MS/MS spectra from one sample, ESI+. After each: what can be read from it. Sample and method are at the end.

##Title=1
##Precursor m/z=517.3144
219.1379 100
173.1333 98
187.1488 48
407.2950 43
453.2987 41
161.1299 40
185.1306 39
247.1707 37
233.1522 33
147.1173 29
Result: The ion is C30H45O7+. A better scan would help confirm this. Eluted at 5.1 min.

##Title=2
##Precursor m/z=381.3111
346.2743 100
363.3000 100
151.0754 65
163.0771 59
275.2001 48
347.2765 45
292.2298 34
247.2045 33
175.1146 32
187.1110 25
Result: Ion formula probably C22H41N2O3+. Eluted at 5.1 min.
Assigned peaks: 151.0754: C9H11O2+; 187.1110: C13H15O+; 247.2045: C17H27O+; 346.2743: C22H36NO2+; 363.3000: C22H39N2O2+

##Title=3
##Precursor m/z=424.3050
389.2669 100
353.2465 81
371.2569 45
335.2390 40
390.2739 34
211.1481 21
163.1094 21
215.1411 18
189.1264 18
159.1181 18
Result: C24H42NO5+; most likely C24H38O5 as [M+NH4]+. No structure assigned. A better scan would help confirm this. Eluted at 5.2 min.
Assigned peaks: 189.1264: C13H17O+; 211.1481: C16H19+; 353.2465: C24H33O2+; 371.2569: C24H35O3+; 389.2669: C24H37O4+
Ranked candidates for C24H38O5 [M+NH4]+: 0.09 7-Ketodeoxycholic acid, CC(CCC(=O)O)C1CCC2C3C(=O)CC4CC(O)CCC4(C)C3CC(O)C12C; 0.05 CC(CCC(=O)O)C1CCC2C3OC(=O)CC4CC(O)CCC4(C)C3CCC12C; 0.05 CC(CCC(=O)O)C1CCC2C3C(CCC12C)C1(C)CCC(O)CC1(O)C3C=O; 0.81 something else

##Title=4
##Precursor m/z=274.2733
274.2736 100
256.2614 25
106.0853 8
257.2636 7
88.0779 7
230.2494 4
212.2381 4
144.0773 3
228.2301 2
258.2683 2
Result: Ion formula probably C16H36NO2+. Eluted at 5.2 min.

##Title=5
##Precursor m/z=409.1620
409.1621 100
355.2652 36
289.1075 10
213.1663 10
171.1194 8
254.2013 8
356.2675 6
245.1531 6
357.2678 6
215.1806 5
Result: Ion formula probably C22H26NaO6+. Eluted at 5.2 min.

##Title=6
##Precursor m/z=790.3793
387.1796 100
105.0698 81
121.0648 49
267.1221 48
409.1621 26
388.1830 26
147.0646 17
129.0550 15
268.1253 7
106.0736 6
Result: Tentatively Cc1ccc(C2OC3COC(c4ccc(C)cc4)OC3C(C(O)CO)O2)cc1 (C22H26O6, [2M+NH4]+). Another ion of the same compound would help confirm this. Eluted at 5.3 min.
Assigned peaks: 105.0698: C8H9+; 121.0648: C8H9O+; 129.0550: C6H9O3+; 147.0646: C6H11O4+; 267.1221: C14H19O5+; 387.1796: C22H27O6+; 409.1621: C24H25O6+

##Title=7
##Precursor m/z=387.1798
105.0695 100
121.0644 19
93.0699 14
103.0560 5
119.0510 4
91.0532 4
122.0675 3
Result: C22H27O6+; most likely C22H26O6 as [M+H]+. No structure assigned. A better scan would help confirm this. Eluted at 5.3 min.
Assigned peaks: 93.0699: C7H9+; 105.0695: C8H9+; 121.0644: C8H9O+
Ranked candidates for C22H26O6 [M+H]+: 0.27 Cc1ccc(C2OC3COC(c4ccc(C)cc4)OC3C(C(O)CO)O2)cc1; 0.06 Cc1cccc(C2OC3COC(c4cccc(C)c4)OC3C(C(O)CO)O2)c1; 0.04 Cc1ccc(C2OC3COC(c4ccccc4C)OC3C(C(O)CO)O2)cc1; 0.03 Cc1ccccc1C1OC2COC(c3ccccc3C)OC2C(C(O)CO)O1; 0.60 something else

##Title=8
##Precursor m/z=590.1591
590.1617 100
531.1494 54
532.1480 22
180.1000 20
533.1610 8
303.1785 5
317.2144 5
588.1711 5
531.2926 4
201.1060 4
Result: Formula candidates: C28H27F3N3O6S+ 0.27. Eluted at 5.4 min.

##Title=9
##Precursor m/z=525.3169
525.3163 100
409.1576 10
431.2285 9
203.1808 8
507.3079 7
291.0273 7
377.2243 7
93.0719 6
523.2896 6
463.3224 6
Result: Ion formula probably C30H46NaO6+. A better scan would help confirm this. Eluted at 5.5 min.

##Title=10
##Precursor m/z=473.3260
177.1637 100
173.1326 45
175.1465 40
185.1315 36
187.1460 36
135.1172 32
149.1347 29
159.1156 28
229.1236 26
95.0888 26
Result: The ion is C29H45O5+. A better scan would help confirm this. Eluted at 5.6 min.

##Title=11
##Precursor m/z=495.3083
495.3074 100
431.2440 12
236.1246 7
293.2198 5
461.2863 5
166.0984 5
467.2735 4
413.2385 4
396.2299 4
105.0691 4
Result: The ion is C29H44NaO5+. Another ion of the same compound would help confirm this. Eluted at 5.6 min.

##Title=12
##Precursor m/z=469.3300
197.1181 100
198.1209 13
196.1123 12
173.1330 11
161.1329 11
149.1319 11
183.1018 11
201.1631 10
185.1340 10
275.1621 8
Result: The ion is C30H45O4+. Eluted at 5.7 min.

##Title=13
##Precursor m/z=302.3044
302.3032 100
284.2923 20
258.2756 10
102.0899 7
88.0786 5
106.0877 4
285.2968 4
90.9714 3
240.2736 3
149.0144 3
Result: Ion formula probably C18H40NO2+. Eluted at 5.8 min.

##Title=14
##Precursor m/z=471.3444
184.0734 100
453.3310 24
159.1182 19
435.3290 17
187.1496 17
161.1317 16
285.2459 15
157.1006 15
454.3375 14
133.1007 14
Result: By mass alone: 161.1317 C12H17+, 157.1006 C12H13+, 133.1007 C10H13+. Eluted at 5.8 min.

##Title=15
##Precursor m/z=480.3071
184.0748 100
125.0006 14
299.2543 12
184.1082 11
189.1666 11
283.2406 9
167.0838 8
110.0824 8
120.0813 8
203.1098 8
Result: Tentatively the lipid LPC 15:1 (C23H46NO7P, [M+H]+). Eluted at 5.9 min.
Assigned peaks: 120.0813: C8H10N+; 125.0006: C2H6O4P+; 167.0838: C6H16O3P+; 184.0748: C12H10NO+; 283.2406: C21H31+

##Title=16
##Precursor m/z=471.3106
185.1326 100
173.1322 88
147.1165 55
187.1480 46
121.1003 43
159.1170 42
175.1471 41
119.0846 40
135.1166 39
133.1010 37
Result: By mass alone: 173.1322 C13H17+, 159.1170 C12H15+, 147.1165 C11H15+, 135.1166 C10H15+, 133.1010 C10H13+, 121.1003 C9H13+, 119.0846 C9H11+. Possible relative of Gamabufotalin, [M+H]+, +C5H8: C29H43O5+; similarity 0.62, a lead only. Eluted at 5.9 min.

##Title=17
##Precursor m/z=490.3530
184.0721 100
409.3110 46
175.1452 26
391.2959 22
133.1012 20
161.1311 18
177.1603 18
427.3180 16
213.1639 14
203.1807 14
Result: By mass alone: 133.1012 C10H13+. Eluted at 6.1 min.

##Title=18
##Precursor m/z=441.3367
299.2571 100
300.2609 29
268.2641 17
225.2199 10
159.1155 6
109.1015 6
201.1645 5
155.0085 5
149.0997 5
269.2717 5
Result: The ion is C29H45O3+. A better scan would help confirm this. Eluted at 6.1 min.
Assigned peaks: 109.1015: C8H13+; 201.1645: C15H21+; 225.2199: C15H29O+; 299.2571: C18H35O3+

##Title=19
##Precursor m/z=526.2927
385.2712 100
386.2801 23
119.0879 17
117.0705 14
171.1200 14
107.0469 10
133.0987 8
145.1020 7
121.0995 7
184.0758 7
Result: The ion is C27H45NO7P+. Eluted at 6.2 min.

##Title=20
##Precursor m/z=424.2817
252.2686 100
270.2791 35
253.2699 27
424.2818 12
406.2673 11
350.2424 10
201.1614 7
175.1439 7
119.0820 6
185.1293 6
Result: Ion formula probably C20H43NO6P+. A better scan would help confirm this. Eluted at 6.3 min.
Assigned peaks: 252.2686: C17H34N+; 270.2791: C17H36NO+; 424.2818: precursor

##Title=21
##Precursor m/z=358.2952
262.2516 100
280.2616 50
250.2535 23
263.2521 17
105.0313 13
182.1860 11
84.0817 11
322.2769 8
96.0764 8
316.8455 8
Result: Ion formula probably C20H40NO4+. Eluted at 6.3 min.
Assigned peaks: 250.2535: C17H32N+; 262.2516: C18H32N+

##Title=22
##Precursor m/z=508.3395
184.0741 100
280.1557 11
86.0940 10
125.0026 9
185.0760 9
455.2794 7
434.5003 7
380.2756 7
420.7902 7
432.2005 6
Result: Probably LPC 17:1, C25H50NO7P, as [M+H]+. Eluted at 6.3 min.
Assigned peaks: 184.0741: C5H15NO4P+

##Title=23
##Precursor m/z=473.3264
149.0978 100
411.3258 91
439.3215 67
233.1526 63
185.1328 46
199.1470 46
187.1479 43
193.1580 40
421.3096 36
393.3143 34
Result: Ion formula probably C29H45O5+. Eluted at 6.4 min.
Assigned peaks: 185.1328: C14H17+; 187.1479: C14H19+; 193.1580: C13H21O+; 199.1470: C15H19+; 233.1526: C15H21O2+; 393.3143: C28H41O+; 411.3258: C28H43O2+

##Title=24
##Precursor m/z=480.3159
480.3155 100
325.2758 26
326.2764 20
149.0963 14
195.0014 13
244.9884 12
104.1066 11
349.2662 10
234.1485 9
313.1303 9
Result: Ion formula probably C29H44NaO4+. The selected precursor is its M+1 isotope peak. Eluted at 6.4 min.

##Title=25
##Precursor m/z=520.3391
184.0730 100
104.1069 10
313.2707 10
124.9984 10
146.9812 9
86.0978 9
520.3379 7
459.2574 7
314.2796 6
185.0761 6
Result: Tentatively the lipid LPC 18:2 (C26H50NO7P, [M+H]+). Eluted at 6.4 min.
Assigned peaks: 104.1069: C5H14NO+; 184.0730: C5H15NO4P+; 520.3379: precursor

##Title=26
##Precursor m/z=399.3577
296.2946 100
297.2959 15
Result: [M+H]+ of C23H46N2O3; probably pendecamaine, CCCCCCCCCCCCCCCC(=O)NCCC[N+](C)(C)CC(=O)[O-] or a near isomer. Likely class: Carboxylic acids and derivatives. Eluted at 6.5 min.
Assigned peaks: 296.2946: C19H38NO+
Ranked candidates for C23H46N2O3 [M+H]+: 0.80 pendecamaine, CCCCCCCCCCCCCCCC(=O)NCCC[N+](C)(C)CC(=O)[O-]; 0.20 something else

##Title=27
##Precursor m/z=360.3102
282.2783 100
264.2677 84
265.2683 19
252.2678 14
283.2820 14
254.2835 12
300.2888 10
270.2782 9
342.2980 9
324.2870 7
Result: Tentatively the lipid Cer 20:0;O3 (C20H41NO4, [M+H]+). Eluted at 6.6 min.
Assigned peaks: 252.2678: C17H34N+; 254.2835: C17H36N+; 264.2677: C18H34N+; 270.2782: C17H36NO+; 282.2783: C18H36NO+; 300.2888: C18H38NO2+

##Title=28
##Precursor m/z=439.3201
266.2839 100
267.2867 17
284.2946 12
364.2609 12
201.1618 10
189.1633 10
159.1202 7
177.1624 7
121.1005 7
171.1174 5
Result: The ion is C29H43O3+. A better scan would help confirm this. Eluted at 6.6 min.

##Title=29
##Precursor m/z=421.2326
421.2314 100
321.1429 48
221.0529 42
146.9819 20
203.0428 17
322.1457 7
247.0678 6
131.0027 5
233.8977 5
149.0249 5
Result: Tentatively Tri(butoxyethyl)phosphate, CCCCOCCOP(=O)(OCCOCCCC)OCCOCCCC (C18H39O7P, [M+Na]+). Eluted at 6.7 min.
Assigned peaks: 146.9819: C2H5NaO4P+; 321.1429: C12H27NaO6P+; 421.2314: precursor
Ranked candidates for C18H39O7P [M+Na]+: 0.62 Tri(butoxyethyl)phosphate, CCCCOCCOP(=O)(OCCOCCCC)OCCOCCCC; 0.38 something else

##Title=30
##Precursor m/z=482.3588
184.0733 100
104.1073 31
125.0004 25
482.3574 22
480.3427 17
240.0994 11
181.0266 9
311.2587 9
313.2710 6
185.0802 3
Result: Probably LPC O-16:0, C24H52NO6P, as [M+H]+. Eluted at 6.7 min.
Assigned peaks: 104.1073: C5H14NO+; 125.0004: C2H6O4P+; 181.0266: C5H10O5P+; 184.0733: C5H15NO4P+; 240.0994: C8H19NO5P+; 482.3574: precursor

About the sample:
Source: Mus musculus
Mass spectrometer: impact
Study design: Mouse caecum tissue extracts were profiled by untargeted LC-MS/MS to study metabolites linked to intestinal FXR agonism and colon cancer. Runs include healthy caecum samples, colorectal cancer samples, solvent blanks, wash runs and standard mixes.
Sample: method: C18 RP-UHPLC, Bruker Maxis Impact, positive ESI; extract: methanol-water (1:1); health: healthy; material: caecum tissue
Dataset: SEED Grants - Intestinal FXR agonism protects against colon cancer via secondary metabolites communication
